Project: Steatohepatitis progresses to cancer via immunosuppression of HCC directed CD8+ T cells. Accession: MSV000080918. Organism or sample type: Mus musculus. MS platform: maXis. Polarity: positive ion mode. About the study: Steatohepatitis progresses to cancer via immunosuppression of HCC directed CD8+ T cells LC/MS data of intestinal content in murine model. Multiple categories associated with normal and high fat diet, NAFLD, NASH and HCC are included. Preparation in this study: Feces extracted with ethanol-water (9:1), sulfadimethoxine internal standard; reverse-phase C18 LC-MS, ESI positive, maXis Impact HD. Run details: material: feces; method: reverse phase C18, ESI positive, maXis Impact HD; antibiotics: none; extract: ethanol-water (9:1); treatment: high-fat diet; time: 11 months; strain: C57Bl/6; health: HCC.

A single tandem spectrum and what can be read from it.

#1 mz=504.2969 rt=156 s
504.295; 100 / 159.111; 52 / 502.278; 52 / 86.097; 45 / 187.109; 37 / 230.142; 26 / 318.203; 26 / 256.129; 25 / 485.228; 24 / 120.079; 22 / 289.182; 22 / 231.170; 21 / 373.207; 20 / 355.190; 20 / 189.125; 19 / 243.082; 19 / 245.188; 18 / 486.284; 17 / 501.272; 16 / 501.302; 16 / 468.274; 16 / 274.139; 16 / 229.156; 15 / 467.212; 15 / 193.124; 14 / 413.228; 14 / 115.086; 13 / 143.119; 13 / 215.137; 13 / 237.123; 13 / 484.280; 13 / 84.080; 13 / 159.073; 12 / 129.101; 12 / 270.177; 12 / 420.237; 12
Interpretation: Losses from the precursor: 2 H2O to 468.274. Small ions: 115.086 C5H11N2O+, 86.097 C5H12N+, 84.080 C5H10N+. Possible markers: 86.097 (leucine or isoleucine immonium), 84.080 (lysine or pipecolate immonium).
